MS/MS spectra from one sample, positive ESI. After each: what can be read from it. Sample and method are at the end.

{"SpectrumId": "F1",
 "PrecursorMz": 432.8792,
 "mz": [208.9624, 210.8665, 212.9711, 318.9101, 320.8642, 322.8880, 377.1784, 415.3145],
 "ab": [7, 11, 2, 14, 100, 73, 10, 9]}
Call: Likely inorganic or metal-containing ion. This scan alone may not settle the call. It comes off at 11.1 min.

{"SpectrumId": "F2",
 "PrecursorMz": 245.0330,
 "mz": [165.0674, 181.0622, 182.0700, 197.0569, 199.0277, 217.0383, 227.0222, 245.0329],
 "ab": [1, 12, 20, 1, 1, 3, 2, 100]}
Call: Probably not a sample metabolite as such: calcium adduct ion, CaC8H13O6+. It comes off at 13.9 min.

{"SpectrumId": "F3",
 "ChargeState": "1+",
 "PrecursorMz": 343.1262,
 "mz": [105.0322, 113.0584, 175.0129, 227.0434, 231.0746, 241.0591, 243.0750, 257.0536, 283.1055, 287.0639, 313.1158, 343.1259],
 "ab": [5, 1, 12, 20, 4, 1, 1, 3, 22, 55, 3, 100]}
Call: Mass differences fit C4H8 to 287.0639, C2H4O2 to 283.1055. It comes off at 12.1 min.

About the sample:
Organism: Homo sapiens
Instrument: LTQ Orbitrap Velos
Run details: strain: Calu-3; method: lipidomics LC-MS/MS, positive mode, C18 column, LTQ Orbitrap Velos; treatment: pandemic H1N1 influenza virus (Cal04); material: cultured lung cells, lipid extract; time: 7 h; extract: MPLEx chloroform/methanol, organic phase (lipids)
Project: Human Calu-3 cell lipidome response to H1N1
Keywords: omics, lipidomics, H7N9
MassIVE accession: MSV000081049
